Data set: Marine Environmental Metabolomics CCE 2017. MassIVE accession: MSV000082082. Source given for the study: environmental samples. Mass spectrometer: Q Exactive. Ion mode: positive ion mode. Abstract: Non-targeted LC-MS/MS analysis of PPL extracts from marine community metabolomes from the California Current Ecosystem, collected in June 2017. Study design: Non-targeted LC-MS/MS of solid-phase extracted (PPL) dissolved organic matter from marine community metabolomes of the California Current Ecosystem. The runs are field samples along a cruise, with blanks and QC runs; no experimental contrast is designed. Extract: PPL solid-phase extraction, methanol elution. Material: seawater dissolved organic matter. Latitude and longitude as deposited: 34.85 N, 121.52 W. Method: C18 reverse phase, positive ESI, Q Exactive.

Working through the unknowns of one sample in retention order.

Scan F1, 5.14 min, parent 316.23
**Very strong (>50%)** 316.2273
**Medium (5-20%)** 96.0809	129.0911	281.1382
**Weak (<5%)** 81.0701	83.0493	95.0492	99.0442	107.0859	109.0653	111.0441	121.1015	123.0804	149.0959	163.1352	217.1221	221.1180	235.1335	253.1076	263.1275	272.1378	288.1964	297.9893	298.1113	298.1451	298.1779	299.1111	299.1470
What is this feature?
Fragments with one fitting formula: 129.0911 C7H13O2+, 111.0441 C6H7O2+, 109.0653 C7H9O+, 107.0859 C8H11+, 99.0442 C5H7O2+, 96.0809 C6H10N+, 95.0492 C6H7O+, 83.0493 C5H7O+, 81.0701 C6H9+.

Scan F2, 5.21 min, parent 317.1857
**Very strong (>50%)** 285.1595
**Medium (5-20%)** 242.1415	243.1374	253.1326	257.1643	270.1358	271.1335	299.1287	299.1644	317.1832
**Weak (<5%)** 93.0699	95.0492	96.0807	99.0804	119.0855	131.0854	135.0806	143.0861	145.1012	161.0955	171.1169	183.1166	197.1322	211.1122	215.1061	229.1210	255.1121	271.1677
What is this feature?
Unassigned.

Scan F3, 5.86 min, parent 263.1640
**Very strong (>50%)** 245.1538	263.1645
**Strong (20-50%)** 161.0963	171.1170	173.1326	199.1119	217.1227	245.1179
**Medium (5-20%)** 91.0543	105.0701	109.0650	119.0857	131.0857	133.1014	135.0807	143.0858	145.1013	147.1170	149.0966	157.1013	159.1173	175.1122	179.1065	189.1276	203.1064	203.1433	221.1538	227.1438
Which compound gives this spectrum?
Fragments with one fitting formula: 173.1326 C13H17+, 171.1170 C13H15+, 159.1173 C12H15+, 149.0966 C10H13O+, 147.1170 C11H15+, 143.0858 C11H11+, 135.0807 C9H11O+, 131.0857 C10H11+, 119.0857 C9H11+, 109.0650 C7H9O+, 105.0701 C8H9+, 91.0543 C7H7+.

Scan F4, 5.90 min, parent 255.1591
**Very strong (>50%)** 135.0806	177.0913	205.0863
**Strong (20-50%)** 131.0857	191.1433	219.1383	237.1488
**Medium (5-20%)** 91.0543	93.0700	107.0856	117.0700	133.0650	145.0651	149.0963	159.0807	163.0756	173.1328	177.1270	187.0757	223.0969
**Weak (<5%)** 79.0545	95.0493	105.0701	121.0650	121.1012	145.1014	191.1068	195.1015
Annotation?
Fragments with one fitting formula: 149.0963 C10H13O+, 135.0806 C9H11O+, 107.0856 C8H11+, 93.0700 C7H9+, 91.0543 C7H7+.

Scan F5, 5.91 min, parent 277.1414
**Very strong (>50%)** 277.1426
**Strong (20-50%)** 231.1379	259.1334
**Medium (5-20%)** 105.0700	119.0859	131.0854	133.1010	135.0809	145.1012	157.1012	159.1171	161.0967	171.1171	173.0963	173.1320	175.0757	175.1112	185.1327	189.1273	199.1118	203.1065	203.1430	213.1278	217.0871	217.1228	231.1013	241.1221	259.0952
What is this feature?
Fragments with one fitting formula: 173.1320 C13H17+, 135.0809 C9H11O+, 131.0854 C10H11+, 119.0859 C9H11+, 105.0700 C8H9+.

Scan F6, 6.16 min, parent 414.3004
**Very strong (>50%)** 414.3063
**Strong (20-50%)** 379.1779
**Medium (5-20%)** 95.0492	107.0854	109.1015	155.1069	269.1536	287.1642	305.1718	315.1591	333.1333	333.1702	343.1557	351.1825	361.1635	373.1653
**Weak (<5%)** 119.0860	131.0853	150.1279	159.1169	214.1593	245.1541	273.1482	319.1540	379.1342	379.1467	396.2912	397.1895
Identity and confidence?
Fragments with one fitting formula: 159.1169 C12H15+, 155.1069 C9H15O2+, 150.1279 C10H16N+, 131.0853 C10H11+, 119.0860 C9H11+, 109.1015 C8H13+, 107.0854 C8H11+, 95.0492 C6H7O+.

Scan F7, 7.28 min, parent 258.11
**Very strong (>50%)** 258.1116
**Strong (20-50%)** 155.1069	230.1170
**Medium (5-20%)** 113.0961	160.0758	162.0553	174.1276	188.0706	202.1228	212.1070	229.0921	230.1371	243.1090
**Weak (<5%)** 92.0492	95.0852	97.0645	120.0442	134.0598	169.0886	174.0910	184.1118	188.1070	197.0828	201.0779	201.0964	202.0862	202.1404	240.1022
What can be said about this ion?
Fragments with one fitting formula: 174.1276 C12H16N+, 155.1069 C9H15O2+, 113.0961 C7H13O+, 95.0852 C7H11+.

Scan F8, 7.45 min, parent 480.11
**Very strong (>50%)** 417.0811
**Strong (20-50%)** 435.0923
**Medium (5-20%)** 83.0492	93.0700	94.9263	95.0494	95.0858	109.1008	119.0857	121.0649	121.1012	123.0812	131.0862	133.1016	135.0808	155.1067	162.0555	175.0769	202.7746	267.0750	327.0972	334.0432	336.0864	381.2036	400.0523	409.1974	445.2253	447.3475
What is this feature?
Fragments with one fitting formula: 155.1067 C9H15O2+, 135.0808 C9H11O+, 131.0862 C10H11+, 123.0812 C8H11O+, 121.1012 C9H13+, 121.0649 C8H9O+, 119.0857 C9H11+, 109.1008 C8H13+, 95.0858 C7H11+, 95.0494 C6H7O+, 93.0700 C7H9+, 83.0492 C5H7O+.

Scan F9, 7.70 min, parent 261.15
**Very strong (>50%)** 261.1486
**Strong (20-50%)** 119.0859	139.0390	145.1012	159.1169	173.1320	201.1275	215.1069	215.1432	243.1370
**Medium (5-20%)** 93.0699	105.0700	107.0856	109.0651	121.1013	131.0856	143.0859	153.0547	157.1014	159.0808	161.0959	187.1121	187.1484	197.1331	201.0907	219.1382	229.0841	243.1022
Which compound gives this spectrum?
Fragments with one fitting formula: 173.1320 C13H17+, 159.1169 C12H15+, 153.0547 C8H9O3+, 143.0859 C11H11+, 139.0390 C7H7O3+, 131.0856 C10H11+, 121.1013 C9H13+, 119.0859 C9H11+, 109.0651 C7H9O+, 107.0856 C8H11+, 105.0700 C8H9+, 93.0699 C7H9+.

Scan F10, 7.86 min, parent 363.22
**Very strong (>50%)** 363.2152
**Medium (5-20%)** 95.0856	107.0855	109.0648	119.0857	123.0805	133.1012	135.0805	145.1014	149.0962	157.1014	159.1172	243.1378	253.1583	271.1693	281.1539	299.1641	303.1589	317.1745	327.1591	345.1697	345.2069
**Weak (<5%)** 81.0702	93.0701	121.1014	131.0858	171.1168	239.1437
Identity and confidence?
Fragments with one fitting formula: 171.1168 C13H15+, 159.1172 C12H15+, 149.0962 C10H13O+, 135.0805 C9H11O+, 131.0858 C10H11+, 123.0805 C8H11O+, 121.1014 C9H13+, 119.0857 C9H11+, 109.0648 C7H9O+, 107.0855 C8H11+, 95.0856 C7H11+, 93.0701 C7H9+, 81.0702 C6H9+.

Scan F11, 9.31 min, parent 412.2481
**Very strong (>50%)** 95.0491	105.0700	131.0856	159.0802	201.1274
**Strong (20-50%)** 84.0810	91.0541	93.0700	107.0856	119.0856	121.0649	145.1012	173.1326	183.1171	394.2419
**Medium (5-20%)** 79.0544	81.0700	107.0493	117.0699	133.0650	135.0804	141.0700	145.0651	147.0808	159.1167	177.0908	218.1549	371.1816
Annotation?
Fragments with one fitting formula: 173.1326 C13H17+, 159.1167 C12H15+, 141.0700 C11H9+, 135.0804 C9H11O+, 131.0856 C10H11+, 121.0649 C8H9O+, 119.0856 C9H11+, 117.0699 C9H9+, 107.0856 C8H11+, 107.0493 C7H7O+, 105.0700 C8H9+, 95.0491 C6H7O+, 93.0700 C7H9+, 91.0541 C7H7+, 84.0810 C5H10N+, 81.0700 C6H9+, 79.0544 C6H7+.

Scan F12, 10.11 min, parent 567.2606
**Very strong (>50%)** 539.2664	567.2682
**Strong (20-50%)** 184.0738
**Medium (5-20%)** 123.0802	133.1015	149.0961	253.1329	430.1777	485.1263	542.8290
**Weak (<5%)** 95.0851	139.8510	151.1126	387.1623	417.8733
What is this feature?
Fragments with one fitting formula: 149.0961 C10H13O+, 95.0851 C7H11+.

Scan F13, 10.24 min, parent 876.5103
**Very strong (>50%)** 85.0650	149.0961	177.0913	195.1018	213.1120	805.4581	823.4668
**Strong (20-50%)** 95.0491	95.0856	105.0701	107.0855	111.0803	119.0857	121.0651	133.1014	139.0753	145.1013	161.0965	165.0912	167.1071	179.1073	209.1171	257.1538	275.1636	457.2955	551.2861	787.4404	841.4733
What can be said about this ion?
Fragments with one fitting formula: 167.1071 C10H15O2+, 149.0961 C10H13O+, 121.0651 C8H9O+, 119.0857 C9H11+, 111.0803 C7H11O+, 107.0855 C8H11+, 105.0701 C8H9+, 95.0856 C7H11+, 95.0491 C6H7O+, 85.0650 C5H9O+. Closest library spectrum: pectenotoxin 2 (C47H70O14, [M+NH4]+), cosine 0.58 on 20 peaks; too weak to name it.

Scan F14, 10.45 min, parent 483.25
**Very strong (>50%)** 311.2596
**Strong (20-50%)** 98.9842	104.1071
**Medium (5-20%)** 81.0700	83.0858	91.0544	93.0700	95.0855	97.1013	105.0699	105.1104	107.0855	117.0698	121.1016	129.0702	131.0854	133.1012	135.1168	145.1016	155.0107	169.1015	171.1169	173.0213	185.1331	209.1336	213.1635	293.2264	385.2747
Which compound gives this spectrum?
Fragments with one fitting formula: 171.1169 C13H15+, 169.1015 C13H13+, 135.1168 C10H15+, 131.0854 C10H11+, 129.0702 C10H9+, 121.1016 C9H13+, 117.0698 C9H9+, 107.0855 C8H11+, 105.0699 C8H9+, 104.1071 C5H14NO+, 97.1013 C7H13+, 95.0855 C7H11+, 93.0700 C7H9+, 91.0544 C7H7+, 83.0858 C6H11+, 81.0700 C6H9+.
